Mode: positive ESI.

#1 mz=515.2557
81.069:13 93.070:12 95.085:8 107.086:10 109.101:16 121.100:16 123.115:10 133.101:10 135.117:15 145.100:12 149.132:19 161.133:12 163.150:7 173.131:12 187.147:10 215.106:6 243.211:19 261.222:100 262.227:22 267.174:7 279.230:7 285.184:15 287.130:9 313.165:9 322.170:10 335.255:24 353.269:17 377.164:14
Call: By mass alone: 161.133 C12H17+, 149.132 C11H17+, 135.117 C10H15+, 133.101 C10H13+, 109.101 C8H13+, 107.086 C8H11+, 95.085 C7H11+, 93.070 C7H9+. tR 6.8 min.

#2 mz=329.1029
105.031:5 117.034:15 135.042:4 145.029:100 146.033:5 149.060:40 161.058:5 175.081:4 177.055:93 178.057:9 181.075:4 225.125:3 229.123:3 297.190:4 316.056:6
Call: Likely formula C18H16O6 ([M+H]+, ion C18H17O6+). tR 5.4 min.
Annotated peaks: 177.055 C10H9O3+; 149.060 C9H9O2+; 145.029 C9H5O2+; 117.034 C8H5O+

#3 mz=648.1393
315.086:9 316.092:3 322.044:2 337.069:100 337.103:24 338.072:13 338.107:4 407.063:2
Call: Ranked ion formulas (unconfirmed): C29H30NO14S+, score 0.81. Assuming C29H30NO14S+: peaks explained: 337.069 C23H13OS+, 315.086 C17H15O6+. tR 5.4 min.

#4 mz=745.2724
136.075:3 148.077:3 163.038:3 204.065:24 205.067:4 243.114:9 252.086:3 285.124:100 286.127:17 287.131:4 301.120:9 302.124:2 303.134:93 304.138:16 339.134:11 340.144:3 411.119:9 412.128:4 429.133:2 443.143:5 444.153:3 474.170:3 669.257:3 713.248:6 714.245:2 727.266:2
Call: Likely formula C38H40N4O12 ([M+H]+, ion C38H41N4O12+). Class: Tetrapyrroles and derivatives. tR 5.1 min.
Annotated peaks: 713.248 C37H37N4O11+ (CH4O lost); 443.143 C22H23N2O8+; 411.119 C21H19N2O7+; 339.134 C19H19N2O4+; 303.134 C16H19N2O4+; 285.124 C16H17N2O3+; 204.065 C11H10NO3+
Ranked candidates for C38H40N4O12 [M+H]+: COC(=O)C1C(=O)c2c([nH]c(Cc3[nH]c(C=O)c(C)c3CCOC(=O)CC(=O)O)c2C)C1c1[nH]c(C=C2NC(=O)C(C3CO3)=C2C)c(C)c1CCC(=O)O (in silico) (19%); something else (81%)

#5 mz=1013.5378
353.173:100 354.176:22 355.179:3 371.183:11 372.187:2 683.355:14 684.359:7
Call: Best ion formula, uncertain: C48H87O18P2+. Another ion of the same compound would help confirm this. tR 6.8 min.
Annotated peaks: 371.183 C15H32O8P+; 353.173 C15H30O7P+

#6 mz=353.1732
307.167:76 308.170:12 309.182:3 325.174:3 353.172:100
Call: Likely formula C20H26O4 ([M+Na]+, ion C20H26NaO4+). tR 6.6 min.
Annotated peaks: 353.172 C20H26NaO4+ precursor; 309.182 C19H26NaO2+ (CO2 lost); 307.167 C19H24NaO2+ (CH2O2 lost)

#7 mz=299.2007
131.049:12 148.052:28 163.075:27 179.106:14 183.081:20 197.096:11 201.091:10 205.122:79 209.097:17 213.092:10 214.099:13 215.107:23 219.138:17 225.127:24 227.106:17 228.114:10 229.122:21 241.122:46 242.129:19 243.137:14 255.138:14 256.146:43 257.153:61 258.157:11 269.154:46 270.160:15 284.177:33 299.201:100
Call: Likely formula C20H26O2 ([M+H]+, ion C20H27O2+). tR 6.0 min.
Annotated peaks: 299.201 C20H27O2+ precursor; 284.177 C19H24O2+•; 269.154 C18H21O2+ (C2H6 lost); 257.153 C17H21O2+ (C3H6 lost); 256.146 C17H20O2+•; 255.138 C17H19O2+ (C3H8 lost); 241.122 C16H17O2+ (C4H10 lost); 229.122 C15H17O2+ (C5H10 lost); 228.114 C15H16O2+•; 227.106 C15H15O2+ (C5H12 lost); 225.127 C16H17O+ (C4H10O lost); 219.138 C14H19O2+ (C6H8 lost); 215.107 C14H15O2+ (C6H12 lost); 214.099 C14H14O2+•; 205.122 C13H17O2+ (C7H10 lost); 201.091 C13H13O2+ (C7H14 lost); 197.096 C14H13O+; 183.081 C13H11O+; 179.106 C11H15O2+; 163.075 C10H11O2+; 148.052 C9H8O2+•; 131.049 C9H7O+
Ranked candidates for C20H26O2 [M+H]+: COc1c(C(C)C)cc2c(c1O)C1=C(CC2)C(C)(C)CC=C1 (in silico) (9%); CC(C)c1c(O)ccc2c1C(=O)C=C1C(C)(C)CCCC12C (3%); something else (88%)

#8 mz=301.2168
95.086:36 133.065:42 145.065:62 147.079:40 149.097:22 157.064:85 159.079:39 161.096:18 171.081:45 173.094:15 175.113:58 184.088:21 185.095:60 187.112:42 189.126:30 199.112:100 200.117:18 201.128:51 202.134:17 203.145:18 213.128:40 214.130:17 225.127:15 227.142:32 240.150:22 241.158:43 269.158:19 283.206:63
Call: Likely formula C20H28O2 ([M+H]+, ion C20H29O2+). tR 6.1 min.
Annotated peaks: 283.206 C20H27O+ (H2O lost); 240.150 C17H20O+•; 227.142 C16H19O+ (C4H10O lost); 213.128 C15H17O+ (C5H12O lost); 201.128 C14H17O+; 199.112 C14H15O+; 189.126 C13H17O+; 187.112 C13H15O+; 184.088 C13H12O+•; 175.113 C12H15O+; 171.081 C12H11O+; 161.096 C11H13O+; 157.064 C11H9O+; 149.097 C10H13O+; 145.065 C10H9O+; 133.065 C9H9O+; 95.086 C7H11+

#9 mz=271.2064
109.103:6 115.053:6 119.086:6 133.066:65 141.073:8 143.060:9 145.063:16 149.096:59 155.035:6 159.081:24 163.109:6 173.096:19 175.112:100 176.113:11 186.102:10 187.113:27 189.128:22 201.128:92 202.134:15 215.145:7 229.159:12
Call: Mass differences fit C3H6 to 229.159. By mass alone: 149.096 C10H13O+. tR 6.8 min.

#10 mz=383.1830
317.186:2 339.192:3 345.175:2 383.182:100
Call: Best ion formula, uncertain: C21H28NaO5+. A better scan would help confirm this. tR 6.4 min.
Annotated peaks: 383.182 C21H28NaO5+ precursor; 339.192 C20H28NaO3+ (CO2 lost)

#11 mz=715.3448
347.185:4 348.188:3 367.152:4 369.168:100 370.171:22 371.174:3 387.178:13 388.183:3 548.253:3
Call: Best ion formula, uncertain: C40H52NaO10+. tR 5.7 min.
Annotated peaks: 387.178 C20H28NaO6+; 369.168 C20H26NaO5+; 367.152 C20H24NaO5+

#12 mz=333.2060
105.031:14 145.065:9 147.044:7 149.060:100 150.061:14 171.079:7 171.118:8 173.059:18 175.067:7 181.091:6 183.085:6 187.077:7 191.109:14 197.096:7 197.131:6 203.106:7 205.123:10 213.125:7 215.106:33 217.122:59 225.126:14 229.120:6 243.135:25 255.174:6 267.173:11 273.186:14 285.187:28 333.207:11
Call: Likely formula C20H28O4 ([M+H]+, ion C20H29O4+). tR 6.5 min.
Annotated peaks: 333.207 C20H29O4+ precursor; 273.186 C18H25O2+ (C2H4O2 lost); 255.174 C18H23O+ (C2H6O3 lost); 217.122 C14H17O2+; 215.106 C14H15O2+; 205.123 C13H17O2+; 203.106 C13H15O2+; 173.059 C11H9O2+; 149.060 C9H9O2+; 147.044 C9H7O2+; 145.065 C10H9O+

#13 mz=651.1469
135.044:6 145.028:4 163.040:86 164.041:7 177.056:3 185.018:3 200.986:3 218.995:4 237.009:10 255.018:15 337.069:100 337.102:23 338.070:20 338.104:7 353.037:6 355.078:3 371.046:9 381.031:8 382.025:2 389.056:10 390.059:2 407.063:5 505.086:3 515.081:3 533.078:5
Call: Likely formula C17H14O6 ([2M+Na]+, ion C34H28NaO12+). Another ion of the same compound would help confirm this. tR 5.0 min.
Annotated peaks: 337.069 C17H14NaO6+; 237.009 C3H9O12+; 163.040 C9H7O3+; 145.028 C9H5O2+; 135.044 C8H7O2+

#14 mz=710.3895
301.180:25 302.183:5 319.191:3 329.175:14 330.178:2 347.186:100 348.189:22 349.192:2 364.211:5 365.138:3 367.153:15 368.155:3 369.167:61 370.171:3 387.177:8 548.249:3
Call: Best ion formula, uncertain: C40H56NO10+. Another ion of the same compound would help confirm this. tR 5.7 min.
Annotated peaks: 367.153 C22H23O5+; 364.211 C20H30NO5+; 347.186 C20H27O5+; 329.175 C20H25O4+; 301.180 C19H25O3+

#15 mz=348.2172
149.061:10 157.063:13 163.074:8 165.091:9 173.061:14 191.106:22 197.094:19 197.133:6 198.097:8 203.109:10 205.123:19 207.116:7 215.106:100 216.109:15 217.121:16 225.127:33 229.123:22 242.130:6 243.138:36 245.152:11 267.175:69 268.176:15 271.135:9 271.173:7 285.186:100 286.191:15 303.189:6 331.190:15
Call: Likely Carnosol, CC(C)c1cc2c(c(O)c1O)C13CCCC(C)(C)C1CC2OC3=O or a close isomer (C20H26O4, [M+NH4]+). tR 6.8 min.
Annotated peaks: 331.190 C20H27O4+ (NH3 lost); 285.186 C19H25O2+ (CH5NO2 lost); 267.175 C19H23O+ (CH7NO3 lost); 243.138 C16H19O2+; 229.123 C15H17O2+; 215.106 C14H15O2+; 205.123 C13H17O2+; 197.133 C15H17+; 191.106 C12H15O2+; 173.061 C11H9O2+; 165.091 C10H13O2+
Ranked candidates for C20H26O4 [M+NH4]+: Carnosol, CC(C)c1cc2c(c(O)c1O)C13CCCC(C)(C)C1CC2OC3=O (49%); CC(C)c1cc(O)c2c(c1O)C1CC3C(C)(C)CCCC23C(=O)O1 (12%); CC(C)c1c(O)cc2c(c1O)C1CC3C(C)(C)CCCC23C(=O)O1 (5%); something else (34%)

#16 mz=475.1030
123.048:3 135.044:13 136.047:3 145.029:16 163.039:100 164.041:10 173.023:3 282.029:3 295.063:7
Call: Likely formula C26H18O9 ([M+H]+, ion C26H19O9+). tR 5.2 min.
Annotated peaks: 163.039 C9H7O3+; 145.029 C9H5O2+; 135.044 C8H7O2+

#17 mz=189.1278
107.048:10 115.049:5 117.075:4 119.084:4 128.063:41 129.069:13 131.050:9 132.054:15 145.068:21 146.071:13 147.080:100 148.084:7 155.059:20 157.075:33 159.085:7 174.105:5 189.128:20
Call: Best ion formula, uncertain: C13H17O+. This spectrum alone may not be enough to confirm it. tR 7.0 min.
Annotated peaks: 189.128 C13H17O+ precursor; 147.080 C10H11O+ (C3H6 lost); 129.069 C10H9+ (C3H8O lost); 128.063 C10H8+•

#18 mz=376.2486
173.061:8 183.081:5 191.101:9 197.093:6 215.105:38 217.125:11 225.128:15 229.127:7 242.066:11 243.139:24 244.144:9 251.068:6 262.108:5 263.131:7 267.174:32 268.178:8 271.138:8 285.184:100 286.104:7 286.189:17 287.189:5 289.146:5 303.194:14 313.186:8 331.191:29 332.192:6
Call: Mass differences fit C2H7N to 331.191, C3H9NO2 to 285.184. tR 6.7 min.

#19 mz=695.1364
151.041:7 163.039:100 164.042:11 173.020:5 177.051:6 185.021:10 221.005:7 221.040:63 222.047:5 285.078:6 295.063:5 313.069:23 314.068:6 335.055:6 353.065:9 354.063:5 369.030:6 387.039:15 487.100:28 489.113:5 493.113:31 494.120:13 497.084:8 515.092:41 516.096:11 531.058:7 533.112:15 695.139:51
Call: Likely formula C35H28O14 ([M+Na]+, ion C35H28NaO14+). Another ion of the same compound would help confirm this. tR 5.3 min.
Annotated peaks: 695.139 C35H28NaO14+ precursor; 497.084 C26H18NaO9+; 493.113 C26H21O10+; 353.065 C19H13O7+; 335.055 C19H11O6+; 313.069 C15H14NaO6+; 221.005 C8H6NaO6+; 185.021 C9H6NaO3+; 173.020 C8H6NaO3+; 163.039 C9H7O3+

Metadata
Source given for the study: food metagenome
MS platform: maXis
Extract: ethanol
Food type: Sage
Material: sage
Method: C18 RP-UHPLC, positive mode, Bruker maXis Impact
Setting: food
Project: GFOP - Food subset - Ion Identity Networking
